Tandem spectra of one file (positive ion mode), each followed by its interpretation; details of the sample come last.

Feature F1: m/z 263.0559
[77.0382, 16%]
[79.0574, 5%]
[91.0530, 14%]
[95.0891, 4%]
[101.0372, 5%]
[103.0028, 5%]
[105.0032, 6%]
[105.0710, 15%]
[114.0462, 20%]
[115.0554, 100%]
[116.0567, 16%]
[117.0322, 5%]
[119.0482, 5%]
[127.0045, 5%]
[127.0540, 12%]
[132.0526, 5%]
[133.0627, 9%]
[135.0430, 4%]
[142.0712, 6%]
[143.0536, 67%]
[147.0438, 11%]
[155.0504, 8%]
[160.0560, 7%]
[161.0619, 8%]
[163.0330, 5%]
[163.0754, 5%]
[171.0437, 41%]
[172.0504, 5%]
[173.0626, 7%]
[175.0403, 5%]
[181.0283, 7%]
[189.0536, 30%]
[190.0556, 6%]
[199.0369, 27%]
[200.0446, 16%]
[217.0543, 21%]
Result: Likely formula C13H10O6 ([M+H]+, ion C13H11O6+).

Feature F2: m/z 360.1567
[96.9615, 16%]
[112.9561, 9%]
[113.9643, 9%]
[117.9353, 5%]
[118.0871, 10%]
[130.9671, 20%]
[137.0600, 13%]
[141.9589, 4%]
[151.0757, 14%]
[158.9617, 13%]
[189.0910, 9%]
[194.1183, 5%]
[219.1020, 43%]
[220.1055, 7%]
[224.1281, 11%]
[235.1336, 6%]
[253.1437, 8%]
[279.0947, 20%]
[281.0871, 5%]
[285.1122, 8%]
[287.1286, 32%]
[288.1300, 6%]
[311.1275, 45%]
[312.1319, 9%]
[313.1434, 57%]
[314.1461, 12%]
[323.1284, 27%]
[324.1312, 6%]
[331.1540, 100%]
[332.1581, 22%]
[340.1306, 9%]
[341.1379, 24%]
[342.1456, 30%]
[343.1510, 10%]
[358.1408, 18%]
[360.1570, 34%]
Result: Tentative formulas, best first: C18H22N3O5+ 0.55; C14H28NNaO6P+ 0.10. Top candidate: [M+H]+ of C18H21N3O5. Assuming C18H22N3O5+: peaks explained: 342.1456 C18H20N3O4+, 287.1286 C17H19O4+, 235.1336 C14H19O3+, 224.1281 C12H18NO3+, 219.1020 C13H15O3+, 194.1183 C11H16NO2+, 151.0757 C9H11O2+, 137.0600 C8H9O2+, 118.0871 C5H12NO2+.

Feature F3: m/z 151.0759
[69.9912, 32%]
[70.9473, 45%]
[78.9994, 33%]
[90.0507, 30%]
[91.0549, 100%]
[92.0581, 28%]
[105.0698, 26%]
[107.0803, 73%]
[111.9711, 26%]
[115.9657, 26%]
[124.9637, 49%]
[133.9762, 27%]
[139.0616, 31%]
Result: Likely formula C9H10O2 ([M+H]+, ion C9H11O2+). Much of the strong signal is not assigned to this ion.

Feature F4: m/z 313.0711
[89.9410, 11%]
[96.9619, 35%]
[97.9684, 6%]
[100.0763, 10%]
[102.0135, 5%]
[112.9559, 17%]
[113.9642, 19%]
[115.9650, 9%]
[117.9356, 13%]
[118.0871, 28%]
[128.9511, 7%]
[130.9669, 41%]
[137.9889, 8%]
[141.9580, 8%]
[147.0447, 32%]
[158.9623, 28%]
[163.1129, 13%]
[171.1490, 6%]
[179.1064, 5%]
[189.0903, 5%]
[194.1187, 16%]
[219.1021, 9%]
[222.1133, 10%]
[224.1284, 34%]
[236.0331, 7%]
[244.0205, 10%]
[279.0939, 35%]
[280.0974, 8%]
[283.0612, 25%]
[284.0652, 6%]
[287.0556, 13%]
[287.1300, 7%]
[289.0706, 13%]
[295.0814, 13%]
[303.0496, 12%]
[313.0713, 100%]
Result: Ion formula C17H13O6+; adduct and structure open. A better scan would help confirm this. Much of the strong signal is not assigned to this ion.

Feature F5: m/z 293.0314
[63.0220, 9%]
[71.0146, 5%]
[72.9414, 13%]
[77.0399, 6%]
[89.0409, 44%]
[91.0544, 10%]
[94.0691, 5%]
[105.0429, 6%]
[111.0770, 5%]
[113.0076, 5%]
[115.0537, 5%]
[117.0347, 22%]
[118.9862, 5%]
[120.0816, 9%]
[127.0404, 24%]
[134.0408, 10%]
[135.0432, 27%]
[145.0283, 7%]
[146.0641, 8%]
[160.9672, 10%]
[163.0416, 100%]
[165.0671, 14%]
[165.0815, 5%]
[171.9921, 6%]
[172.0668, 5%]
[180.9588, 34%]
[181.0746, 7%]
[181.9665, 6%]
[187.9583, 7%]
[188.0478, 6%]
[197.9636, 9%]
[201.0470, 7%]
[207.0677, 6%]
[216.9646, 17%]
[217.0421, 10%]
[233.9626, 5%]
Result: Small ions: 127.0404 C6H7O3+, 91.0544 C7H7+, 77.0399 C6H5+.

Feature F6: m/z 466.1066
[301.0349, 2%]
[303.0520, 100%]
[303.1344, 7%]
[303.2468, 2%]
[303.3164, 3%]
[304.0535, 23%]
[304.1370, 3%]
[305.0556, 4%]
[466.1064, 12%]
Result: Ion formula C21H21O12+; adduct and structure open. The selected precursor is its M+1 isotope peak.

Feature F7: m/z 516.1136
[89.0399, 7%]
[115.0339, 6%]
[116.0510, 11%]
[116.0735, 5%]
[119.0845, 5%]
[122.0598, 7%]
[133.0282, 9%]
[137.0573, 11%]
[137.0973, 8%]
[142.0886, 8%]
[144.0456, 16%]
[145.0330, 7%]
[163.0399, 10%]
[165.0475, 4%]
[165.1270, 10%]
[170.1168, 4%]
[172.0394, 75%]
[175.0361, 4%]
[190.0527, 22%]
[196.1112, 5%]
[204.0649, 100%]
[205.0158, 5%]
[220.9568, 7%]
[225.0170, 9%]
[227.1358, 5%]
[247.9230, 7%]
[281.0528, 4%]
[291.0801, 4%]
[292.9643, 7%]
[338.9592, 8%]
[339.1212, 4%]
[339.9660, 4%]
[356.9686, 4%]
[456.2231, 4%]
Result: Small ions: 116.0510 C8H6N+, 89.0399 C7H5+.

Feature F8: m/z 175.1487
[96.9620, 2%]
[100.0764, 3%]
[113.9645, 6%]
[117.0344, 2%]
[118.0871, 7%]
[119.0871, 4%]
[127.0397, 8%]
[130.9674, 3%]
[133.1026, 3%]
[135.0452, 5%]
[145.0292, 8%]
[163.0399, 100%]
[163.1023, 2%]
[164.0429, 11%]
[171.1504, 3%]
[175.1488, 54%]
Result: Ion formula C13H19+; adduct and structure open. A better scan would help confirm this. Much of the strong signal is not assigned to this ion.

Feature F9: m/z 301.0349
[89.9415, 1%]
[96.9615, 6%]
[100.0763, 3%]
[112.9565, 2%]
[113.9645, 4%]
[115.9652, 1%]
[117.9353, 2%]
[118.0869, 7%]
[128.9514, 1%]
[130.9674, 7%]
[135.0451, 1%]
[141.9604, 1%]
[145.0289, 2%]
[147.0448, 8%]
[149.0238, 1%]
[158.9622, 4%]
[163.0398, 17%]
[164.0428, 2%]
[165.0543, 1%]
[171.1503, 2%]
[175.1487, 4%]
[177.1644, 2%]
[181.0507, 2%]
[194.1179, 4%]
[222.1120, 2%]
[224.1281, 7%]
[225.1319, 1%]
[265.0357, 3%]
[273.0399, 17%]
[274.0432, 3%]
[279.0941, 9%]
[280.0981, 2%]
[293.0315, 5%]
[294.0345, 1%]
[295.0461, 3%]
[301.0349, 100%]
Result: Tentative composition C15H9O7+.

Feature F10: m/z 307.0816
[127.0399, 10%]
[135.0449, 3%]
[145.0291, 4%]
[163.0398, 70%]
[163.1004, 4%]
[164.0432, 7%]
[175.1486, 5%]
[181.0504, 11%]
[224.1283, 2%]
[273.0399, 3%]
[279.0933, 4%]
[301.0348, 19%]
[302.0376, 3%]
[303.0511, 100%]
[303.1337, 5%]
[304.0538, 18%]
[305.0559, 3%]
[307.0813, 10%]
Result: Tentative composition C15H15O7+. Much of the strong signal is not assigned to this ion.

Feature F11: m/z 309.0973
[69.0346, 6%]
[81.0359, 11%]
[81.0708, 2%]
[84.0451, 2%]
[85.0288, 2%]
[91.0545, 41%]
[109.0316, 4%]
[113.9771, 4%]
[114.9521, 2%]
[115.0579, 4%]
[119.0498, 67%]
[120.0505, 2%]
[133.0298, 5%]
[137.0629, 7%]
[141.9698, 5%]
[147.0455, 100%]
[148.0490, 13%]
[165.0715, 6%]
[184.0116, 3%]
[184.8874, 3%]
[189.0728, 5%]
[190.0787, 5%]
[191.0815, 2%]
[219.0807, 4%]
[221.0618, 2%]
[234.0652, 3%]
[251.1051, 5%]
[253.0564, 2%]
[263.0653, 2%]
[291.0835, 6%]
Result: Mass differences fit C6H10O5 to 147.0455. Small ions: 91.0545 C7H7+, 69.0346 C4H5O+. Possible markers: 91.0545 (benzyl or tropylium). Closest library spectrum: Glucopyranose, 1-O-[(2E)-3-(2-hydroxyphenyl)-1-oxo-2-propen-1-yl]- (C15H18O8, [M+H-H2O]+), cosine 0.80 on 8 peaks; too weak to name it.

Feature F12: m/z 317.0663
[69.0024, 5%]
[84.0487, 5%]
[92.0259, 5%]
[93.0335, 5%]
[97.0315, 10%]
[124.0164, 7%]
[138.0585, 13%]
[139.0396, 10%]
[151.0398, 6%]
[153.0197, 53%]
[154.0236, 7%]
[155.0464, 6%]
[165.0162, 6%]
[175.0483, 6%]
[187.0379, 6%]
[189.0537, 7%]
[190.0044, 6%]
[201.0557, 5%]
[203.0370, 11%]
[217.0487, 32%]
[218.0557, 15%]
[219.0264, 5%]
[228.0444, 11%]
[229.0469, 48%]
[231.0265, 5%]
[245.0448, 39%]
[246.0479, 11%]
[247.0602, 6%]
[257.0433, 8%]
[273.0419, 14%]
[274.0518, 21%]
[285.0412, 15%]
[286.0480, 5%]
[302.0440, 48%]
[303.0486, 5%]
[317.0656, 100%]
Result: Tentative composition C16H13O7+. This spectrum alone may not be enough to confirm it.

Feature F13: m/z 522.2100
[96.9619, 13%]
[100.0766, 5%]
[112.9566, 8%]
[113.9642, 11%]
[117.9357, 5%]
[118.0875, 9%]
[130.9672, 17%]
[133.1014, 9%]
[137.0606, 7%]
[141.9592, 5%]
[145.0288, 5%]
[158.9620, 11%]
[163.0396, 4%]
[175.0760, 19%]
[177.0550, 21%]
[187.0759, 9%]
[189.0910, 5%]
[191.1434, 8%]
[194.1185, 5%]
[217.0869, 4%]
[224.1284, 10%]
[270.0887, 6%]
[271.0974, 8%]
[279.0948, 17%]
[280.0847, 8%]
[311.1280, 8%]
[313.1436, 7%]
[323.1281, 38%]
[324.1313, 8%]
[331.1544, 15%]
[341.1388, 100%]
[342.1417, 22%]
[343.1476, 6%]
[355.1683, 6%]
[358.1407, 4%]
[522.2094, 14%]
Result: Small ions: 133.1014 C10H13+, 118.0875 C5H12NO2+.

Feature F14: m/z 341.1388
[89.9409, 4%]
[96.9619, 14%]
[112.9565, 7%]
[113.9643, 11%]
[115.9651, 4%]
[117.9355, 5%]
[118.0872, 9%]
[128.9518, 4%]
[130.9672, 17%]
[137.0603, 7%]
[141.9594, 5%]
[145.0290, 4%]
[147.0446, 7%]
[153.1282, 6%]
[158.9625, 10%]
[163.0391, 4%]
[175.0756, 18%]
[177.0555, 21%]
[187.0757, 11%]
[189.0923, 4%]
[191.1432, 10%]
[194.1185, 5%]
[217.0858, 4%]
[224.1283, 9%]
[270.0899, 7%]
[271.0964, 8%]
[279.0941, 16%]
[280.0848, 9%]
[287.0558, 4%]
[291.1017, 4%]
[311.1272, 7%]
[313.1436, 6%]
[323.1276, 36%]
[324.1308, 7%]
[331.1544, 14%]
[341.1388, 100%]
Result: Ion formula C20H21O5+; adduct and structure open.

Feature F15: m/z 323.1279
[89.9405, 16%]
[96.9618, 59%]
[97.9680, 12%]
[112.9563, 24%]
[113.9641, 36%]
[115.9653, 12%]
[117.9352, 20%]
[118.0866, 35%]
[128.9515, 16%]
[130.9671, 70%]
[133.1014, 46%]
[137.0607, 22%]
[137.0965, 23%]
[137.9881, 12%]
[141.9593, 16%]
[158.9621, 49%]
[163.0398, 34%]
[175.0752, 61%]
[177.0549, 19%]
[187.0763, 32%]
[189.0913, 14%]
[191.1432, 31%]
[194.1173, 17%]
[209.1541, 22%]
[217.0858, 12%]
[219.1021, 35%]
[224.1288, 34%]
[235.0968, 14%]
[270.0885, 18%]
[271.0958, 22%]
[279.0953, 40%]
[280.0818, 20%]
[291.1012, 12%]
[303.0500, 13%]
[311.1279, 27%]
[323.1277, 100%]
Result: Tentative composition C20H19O4+. Much of the strong signal is not assigned to this ion.

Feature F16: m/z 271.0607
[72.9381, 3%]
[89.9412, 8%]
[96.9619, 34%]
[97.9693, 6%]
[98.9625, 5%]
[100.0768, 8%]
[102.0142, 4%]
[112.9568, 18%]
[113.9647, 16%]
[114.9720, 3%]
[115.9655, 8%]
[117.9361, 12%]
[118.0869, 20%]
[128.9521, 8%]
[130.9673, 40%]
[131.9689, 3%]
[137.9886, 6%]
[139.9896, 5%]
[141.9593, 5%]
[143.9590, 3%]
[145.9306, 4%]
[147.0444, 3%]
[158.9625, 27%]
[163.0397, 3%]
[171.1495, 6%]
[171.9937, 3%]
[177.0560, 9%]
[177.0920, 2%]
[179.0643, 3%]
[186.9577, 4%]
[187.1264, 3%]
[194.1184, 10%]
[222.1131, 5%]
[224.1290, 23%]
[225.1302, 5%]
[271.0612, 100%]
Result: Probably not a sample metabolite as such: iron adduct ion, FeC9H20O4Na+.
